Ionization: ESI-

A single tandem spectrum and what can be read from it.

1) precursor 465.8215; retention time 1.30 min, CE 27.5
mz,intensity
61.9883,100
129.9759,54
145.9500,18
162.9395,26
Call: Likely inorganic or metal-containing ion.
